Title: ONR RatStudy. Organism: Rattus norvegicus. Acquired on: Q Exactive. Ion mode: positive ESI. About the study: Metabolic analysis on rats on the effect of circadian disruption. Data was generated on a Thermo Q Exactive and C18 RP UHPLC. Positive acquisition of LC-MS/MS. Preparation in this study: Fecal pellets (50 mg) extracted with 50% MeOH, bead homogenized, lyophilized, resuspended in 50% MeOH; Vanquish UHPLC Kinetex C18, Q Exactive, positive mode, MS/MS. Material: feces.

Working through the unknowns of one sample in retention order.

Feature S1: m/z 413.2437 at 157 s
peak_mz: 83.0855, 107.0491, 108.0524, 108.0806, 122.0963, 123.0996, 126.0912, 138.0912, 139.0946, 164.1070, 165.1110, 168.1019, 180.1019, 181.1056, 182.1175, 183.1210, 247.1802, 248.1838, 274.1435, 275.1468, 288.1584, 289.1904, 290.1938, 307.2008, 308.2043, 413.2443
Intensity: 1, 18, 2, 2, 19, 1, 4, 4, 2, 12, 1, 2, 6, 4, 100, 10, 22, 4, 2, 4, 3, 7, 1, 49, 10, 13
ion: -, C7H7O+, -, -, C8H12N+, -, -, C8H12NO+, -, C10H14NO+, -, -, C10H14NO2+, -, C10H16NO2+, -, C15H23N2O+ loss of C9H10O3, -, -, -, -, C17H25N2O2+ loss of C7H8O2, -, C17H27N2O3+ loss of C7H6O, -, C24H33N2O4+ (precursor)
Annotation: Ion formula probably C24H33N2O4+.

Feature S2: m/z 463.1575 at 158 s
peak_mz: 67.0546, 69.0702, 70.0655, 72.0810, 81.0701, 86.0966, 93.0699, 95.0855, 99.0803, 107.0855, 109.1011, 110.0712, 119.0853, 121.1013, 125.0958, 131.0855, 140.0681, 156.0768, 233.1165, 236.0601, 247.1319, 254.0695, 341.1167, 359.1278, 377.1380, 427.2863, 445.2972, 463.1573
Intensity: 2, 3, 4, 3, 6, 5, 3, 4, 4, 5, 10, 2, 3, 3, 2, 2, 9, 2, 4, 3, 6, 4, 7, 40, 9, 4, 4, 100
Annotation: By mass alone: 131.0855 C10H11+, 119.0853 C9H11+, 109.1011 C8H13+, 107.0855 C8H11+, 95.0855 C7H11+, 93.0699 C7H9+, 86.0966 C5H12N+, 81.0701 C6H9+, 72.0810 C4H10N+, 70.0655 C4H8N+, 69.0702 C5H9+, 67.0546 C5H7+.

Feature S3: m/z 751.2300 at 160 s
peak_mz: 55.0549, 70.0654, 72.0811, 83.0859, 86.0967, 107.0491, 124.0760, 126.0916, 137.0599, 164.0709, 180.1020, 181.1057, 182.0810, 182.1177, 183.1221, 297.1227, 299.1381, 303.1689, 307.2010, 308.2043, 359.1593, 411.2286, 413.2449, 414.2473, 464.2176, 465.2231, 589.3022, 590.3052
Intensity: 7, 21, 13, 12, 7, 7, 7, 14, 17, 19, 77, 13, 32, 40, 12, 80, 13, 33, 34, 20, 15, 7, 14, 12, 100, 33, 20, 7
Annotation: By mass alone: 126.0916 C7H12NO+, 124.0760 C7H10NO+, 86.0967 C5H12N+, 83.0859 C6H11+, 72.0811 C4H10N+, 70.0654 C4H8N+, 55.0549 C4H7+.

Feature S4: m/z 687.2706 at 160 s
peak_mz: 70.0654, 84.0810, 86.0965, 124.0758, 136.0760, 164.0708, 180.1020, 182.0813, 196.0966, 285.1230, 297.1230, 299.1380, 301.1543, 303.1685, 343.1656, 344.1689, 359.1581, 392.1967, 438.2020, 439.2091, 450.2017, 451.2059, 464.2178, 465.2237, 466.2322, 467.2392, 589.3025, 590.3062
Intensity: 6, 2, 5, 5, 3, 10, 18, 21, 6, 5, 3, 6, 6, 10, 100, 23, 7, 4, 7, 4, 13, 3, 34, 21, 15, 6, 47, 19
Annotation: By mass alone: 86.0965 C5H12N+, 70.0654 C4H8N+.

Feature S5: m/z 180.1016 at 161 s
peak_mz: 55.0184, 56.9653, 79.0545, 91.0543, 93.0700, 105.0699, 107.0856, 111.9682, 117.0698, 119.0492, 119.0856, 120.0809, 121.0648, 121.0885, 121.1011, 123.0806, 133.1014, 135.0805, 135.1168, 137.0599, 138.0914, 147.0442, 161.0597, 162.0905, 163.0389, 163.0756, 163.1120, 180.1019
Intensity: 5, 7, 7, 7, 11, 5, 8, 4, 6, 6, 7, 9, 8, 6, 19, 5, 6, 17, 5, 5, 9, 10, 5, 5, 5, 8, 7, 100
ion: C3H3O+ loss of C7H11NO, -, C6H7+ loss of C4H7NO2, C7H7+ loss of C3H7NO2, C7H9+ loss of C3H5NO2, C8H9+ loss of C2H5NO2, C8H11+ loss of C2H3NO2, -, C9H9+ loss of CH5NO2, C8H7O+ loss of C2H7NO, C9H11+ loss of CH3NO2, C8H10N+ loss of C2H4O2, C8H9O+ loss of C2H5NO, -, -, C8H11O+ loss of C2H3NO, -, C9H11O+ loss of CH3NO, -, C8H9O2+ loss of C2H5N, C8H12NO+ loss of C2H2O, -, -, C10H12NO+ loss of H2O, -, C10H11O2+ loss of NH3, -, C10H14NO2+ (precursor)
Annotation: Ion C10H14NO2+, likely [M+H]+ of C10H13NO2; structure open.

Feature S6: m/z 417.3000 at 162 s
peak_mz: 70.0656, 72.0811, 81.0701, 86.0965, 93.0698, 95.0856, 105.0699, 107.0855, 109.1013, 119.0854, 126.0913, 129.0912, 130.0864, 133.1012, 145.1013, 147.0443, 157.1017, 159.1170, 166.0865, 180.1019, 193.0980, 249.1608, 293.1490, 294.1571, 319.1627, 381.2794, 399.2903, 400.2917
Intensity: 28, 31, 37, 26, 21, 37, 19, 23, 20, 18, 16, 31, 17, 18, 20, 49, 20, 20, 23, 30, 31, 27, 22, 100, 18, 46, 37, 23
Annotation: Neutral losses: H2O to 399.2903, 2 H2O to 381.2794. By mass alone: 159.1170 C12H15+, 157.1017 C12H13+, 145.1013 C11H13+, 133.1012 C10H13+, 119.0854 C9H11+, 109.1013 C8H13+, 107.0855 C8H11+, 105.0699 C8H9+, 95.0856 C7H11+, 93.0698 C7H9+, 86.0965 C5H12N+, 81.0701 C6H9+, 72.0811 C4H10N+, 70.0656 C4H8N+.

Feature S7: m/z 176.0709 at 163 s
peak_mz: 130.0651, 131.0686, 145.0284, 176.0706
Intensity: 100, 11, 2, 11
ion: C9H8N+ loss of CH2O2, -, -, C10H10NO2+ (precursor)
Annotation: [M+H]+ of C10H9NO2; best candidate, uncertain: Indole-3-acetic acid, O=C(O)Cc1c[nH]c2ccccc12.
Ranked candidates for C10H9NO2 [M+H]+: Indole-3-acetic acid, O=C(O)Cc1c[nH]c2ccccc12 0.52 | none of these 0.48

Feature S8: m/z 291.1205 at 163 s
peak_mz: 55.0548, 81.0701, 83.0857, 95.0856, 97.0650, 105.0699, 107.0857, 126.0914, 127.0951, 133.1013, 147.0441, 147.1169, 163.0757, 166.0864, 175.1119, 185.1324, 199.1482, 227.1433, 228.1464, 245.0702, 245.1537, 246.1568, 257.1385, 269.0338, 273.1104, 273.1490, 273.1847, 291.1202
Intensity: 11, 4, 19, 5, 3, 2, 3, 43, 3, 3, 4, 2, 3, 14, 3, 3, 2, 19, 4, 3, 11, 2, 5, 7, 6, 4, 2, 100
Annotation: Ion C14H20NaO5+, likely [M+Na]+ of C14H20O5; structure open.

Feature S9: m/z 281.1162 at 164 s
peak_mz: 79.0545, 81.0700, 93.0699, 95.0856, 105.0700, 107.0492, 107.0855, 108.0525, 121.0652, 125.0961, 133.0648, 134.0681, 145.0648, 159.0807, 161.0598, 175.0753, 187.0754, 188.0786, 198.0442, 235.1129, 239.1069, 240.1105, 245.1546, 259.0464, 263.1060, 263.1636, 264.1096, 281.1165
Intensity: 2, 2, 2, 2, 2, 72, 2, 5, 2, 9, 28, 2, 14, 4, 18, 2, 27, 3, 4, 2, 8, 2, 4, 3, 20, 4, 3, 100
ion: -, -, -, -, -, C7H7O+ loss of C11H10O2, -, -, -, -, C9H9O+ loss of C9H8O2, -, C10H9O+ loss of C8H8O2, C11H11O+ loss of C7H6O2, C10H9O2+ loss of C8H8O, -, C12H11O2+ loss of C6H6O, -, -, -, C16H15O2+ loss of C2H2O, -, -, -, C18H15O2+ loss of H2O, -, -, C18H17O3+ (precursor)
Annotation: Composition C18H17O3+; not identified further.
Ranked candidates: Enterolactone, O=C1OCC(Cc2cccc(O)c2)C1Cc1cccc(O)c1 as [M+H-H2O]+ 0.24 | O=CC(=Cc1ccc(O)cc1)CC=Cc1ccc(O)cc1 as [M+H]+ 0.09 | none of these 0.67

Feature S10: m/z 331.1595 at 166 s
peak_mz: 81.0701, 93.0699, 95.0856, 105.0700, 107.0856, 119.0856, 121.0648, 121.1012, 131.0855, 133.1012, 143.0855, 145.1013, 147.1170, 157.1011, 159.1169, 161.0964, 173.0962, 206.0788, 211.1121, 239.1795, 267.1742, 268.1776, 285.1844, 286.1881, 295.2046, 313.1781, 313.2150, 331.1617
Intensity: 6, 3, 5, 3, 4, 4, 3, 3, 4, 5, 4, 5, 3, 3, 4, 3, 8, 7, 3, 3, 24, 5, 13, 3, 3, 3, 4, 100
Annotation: By mass alone: 147.1170 C11H15+, 131.0855 C10H11+, 119.0856 C9H11+, 107.0856 C8H11+, 105.0700 C8H9+, 95.0856 C7H11+, 93.0699 C7H9+, 81.0701 C6H9+.

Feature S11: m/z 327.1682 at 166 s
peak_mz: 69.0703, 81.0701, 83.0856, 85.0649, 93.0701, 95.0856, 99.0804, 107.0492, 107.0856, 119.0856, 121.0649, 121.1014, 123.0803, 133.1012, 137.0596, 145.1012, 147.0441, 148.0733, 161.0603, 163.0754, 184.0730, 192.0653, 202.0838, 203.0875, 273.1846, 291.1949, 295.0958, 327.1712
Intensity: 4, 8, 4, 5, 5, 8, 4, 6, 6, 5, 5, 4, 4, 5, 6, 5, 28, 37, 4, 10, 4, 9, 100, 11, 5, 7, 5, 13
ion: C5H9+, C6H9+, C6H11+, C5H9O+, C7H9+, C7H11+, C6H11O+, C7H7O+, C8H11+, C9H11+, C8H9O+, -, C8H11O+, C10H13+ loss of C7H11N2NaO3, C8H9O2+ loss of C9H15N2NaO, C11H13+ loss of C6H11N2NaO3, C9H7O2+ loss of C8H17N2NaO, C7H11NNaO+ loss of C10H13NO2, C10H9O2+ loss of C7H15N2NaO, C10H11O2+ loss of C7H13N2NaO, C10H11NNaO+ loss of C7H13NO2, C10H10NO3+ loss of C7H14NNa, C10H13NNaO2+ loss of C7H11NO, -, -, -, -, C17H24N2NaO3+ (precursor)
Annotation: Ion formula probably C17H24N2NaO3+. This ion alone may not settle the call.

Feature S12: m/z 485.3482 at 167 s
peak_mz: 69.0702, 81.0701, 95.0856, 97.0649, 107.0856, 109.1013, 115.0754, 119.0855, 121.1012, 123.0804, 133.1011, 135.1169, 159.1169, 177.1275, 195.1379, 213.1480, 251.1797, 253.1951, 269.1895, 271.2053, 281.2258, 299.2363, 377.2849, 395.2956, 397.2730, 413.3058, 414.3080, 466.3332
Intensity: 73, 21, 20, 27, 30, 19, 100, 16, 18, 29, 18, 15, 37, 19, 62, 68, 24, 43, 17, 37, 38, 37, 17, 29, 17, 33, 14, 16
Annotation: By mass alone: 159.1169 C12H15+, 135.1169 C10H15+, 133.1011 C10H13+, 119.0855 C9H11+, 109.1013 C8H13+, 107.0856 C8H11+, 95.0856 C7H11+, 81.0701 C6H9+, 69.0702 C5H9+.

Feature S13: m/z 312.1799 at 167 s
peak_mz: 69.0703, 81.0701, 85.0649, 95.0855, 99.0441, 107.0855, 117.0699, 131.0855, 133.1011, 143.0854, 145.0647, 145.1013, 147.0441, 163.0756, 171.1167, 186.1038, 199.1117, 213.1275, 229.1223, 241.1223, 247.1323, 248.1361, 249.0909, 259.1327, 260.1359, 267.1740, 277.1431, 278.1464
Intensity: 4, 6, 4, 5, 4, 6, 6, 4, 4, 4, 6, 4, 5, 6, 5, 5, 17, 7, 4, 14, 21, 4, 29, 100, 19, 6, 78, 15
ion: C5H9+, C6H9+, -, C7H11+, C5H7O2+, C8H11+, C9H9+ loss of C7H17NO5, C10H11+ loss of C6H15NO5, C10H13+ loss of C6H13NO5, -, C10H9O+ loss of C6H17NO4, -, C9H7O2+ loss of C7H19NO3, C10H11O2+ loss of C6H15NO3, C13H15+ loss of C3H11NO5, -, C14H15O+ loss of C2H11NO4, C15H17O+ loss of CH9NO4, C15H17O2+ loss of CH9NO3, C16H17O2+ loss of H9NO3, C15H19O3+ loss of CH7NO2, -, -, C16H19O3+ loss of 2 H2O + NH3, -, -, C16H21O4+ loss of H2O + NH3, -
Annotation: Ion formula probably C16H26NO5+.

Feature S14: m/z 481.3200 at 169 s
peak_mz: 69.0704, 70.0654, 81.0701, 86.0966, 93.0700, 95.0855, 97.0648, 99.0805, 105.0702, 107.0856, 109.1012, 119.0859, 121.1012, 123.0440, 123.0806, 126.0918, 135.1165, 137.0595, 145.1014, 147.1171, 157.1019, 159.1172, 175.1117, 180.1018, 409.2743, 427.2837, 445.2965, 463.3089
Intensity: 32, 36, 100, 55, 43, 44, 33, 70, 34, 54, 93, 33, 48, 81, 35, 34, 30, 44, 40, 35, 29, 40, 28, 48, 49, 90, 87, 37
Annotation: Neutral losses: H2O to 463.3089. By mass alone: 159.1172 C12H15+, 157.1019 C12H13+, 147.1171 C11H15+, 145.1014 C11H13+, 135.1165 C10H15+, 126.0918 C7H12NO+, 119.0859 C9H11+, 109.1012 C8H13+, 107.0856 C8H11+, 105.0702 C8H9+, 95.0855 C7H11+, 93.0700 C7H9+, 86.0966 C5H12N+, 81.0701 C6H9+, 70.0654 C4H8N+, 69.0704 C5H9+.

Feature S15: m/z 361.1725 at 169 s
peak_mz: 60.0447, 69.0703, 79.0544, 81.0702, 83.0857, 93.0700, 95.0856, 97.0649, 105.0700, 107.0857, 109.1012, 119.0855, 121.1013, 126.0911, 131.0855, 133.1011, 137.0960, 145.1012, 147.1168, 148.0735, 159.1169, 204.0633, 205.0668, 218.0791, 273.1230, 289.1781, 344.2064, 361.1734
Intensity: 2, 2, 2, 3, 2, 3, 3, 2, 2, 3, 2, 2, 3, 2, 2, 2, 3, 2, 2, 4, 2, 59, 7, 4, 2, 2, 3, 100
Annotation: By mass alone: 95.0856 C7H11+, 81.0702 C6H9+.

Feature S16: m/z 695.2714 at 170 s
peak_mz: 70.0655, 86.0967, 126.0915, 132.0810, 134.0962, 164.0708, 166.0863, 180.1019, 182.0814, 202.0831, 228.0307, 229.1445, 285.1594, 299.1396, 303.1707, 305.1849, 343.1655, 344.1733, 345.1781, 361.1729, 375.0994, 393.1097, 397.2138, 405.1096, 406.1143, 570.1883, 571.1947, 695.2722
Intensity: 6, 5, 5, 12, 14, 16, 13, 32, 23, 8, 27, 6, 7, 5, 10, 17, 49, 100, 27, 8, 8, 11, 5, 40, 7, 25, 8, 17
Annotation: By mass alone: 134.0962 C9H12N+, 132.0810 C9H10N+, 126.0915 C7H12NO+, 86.0967 C5H12N+, 70.0655 C4H8N+.

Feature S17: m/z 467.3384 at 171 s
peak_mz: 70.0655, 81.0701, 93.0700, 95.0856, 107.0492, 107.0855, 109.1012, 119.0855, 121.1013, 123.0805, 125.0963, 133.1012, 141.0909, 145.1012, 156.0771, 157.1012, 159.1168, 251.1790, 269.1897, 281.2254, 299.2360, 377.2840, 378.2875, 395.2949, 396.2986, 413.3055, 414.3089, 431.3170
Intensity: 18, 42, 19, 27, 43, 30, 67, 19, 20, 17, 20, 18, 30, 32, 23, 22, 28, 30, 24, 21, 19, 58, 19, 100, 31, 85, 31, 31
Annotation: Neutral losses: 2 H2O to 431.3170, 3 H2O to 413.3055. By mass alone: 159.1168 C12H15+, 157.1012 C12H13+, 145.1012 C11H13+, 133.1012 C10H13+, 125.0963 C8H13O+, 119.0855 C9H11+, 109.1012 C8H13+, 107.0855 C8H11+, 95.0856 C7H11+, 93.0700 C7H9+, 81.0701 C6H9+, 70.0655 C4H8N+.

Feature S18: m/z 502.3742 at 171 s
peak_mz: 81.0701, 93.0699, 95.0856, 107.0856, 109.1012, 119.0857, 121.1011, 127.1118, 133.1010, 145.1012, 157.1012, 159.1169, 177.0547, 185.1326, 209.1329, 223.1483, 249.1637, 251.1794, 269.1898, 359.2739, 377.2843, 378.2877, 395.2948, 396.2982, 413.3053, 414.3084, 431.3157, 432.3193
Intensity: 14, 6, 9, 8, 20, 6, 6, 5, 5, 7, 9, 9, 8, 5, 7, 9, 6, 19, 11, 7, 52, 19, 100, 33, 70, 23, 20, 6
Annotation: Ion C27H52NO7+, likely [M+NH4]+ of C27H48O7; structure open.

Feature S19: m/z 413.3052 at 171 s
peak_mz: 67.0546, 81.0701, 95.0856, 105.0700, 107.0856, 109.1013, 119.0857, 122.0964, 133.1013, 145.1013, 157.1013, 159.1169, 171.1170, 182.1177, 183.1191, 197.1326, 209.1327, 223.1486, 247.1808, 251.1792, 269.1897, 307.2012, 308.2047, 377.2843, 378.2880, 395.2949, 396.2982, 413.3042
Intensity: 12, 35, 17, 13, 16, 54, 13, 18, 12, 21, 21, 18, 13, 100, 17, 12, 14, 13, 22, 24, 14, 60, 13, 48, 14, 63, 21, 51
ion: C5H7+, C6H9+, C7H11+, C8H9+, C8H11+, C8H13+, C9H11+, -, C10H13+, C11H13+, C12H13+, C12H15+, C13H15+, -, -, C15H17+, C16H17+, C17H19+ loss of C10H22O3, -, C19H23+ loss of C8H18O3, C19H25O+ loss of C8H16O2, -, -, C27H37O+ loss of 2 H2O, -, C27H39O2+ loss of H2O, -, C27H41O3+ (precursor)
Annotation: Ion C27H41O3+, likely [M+H-2H2O]+ of C27H44O5; structure open.
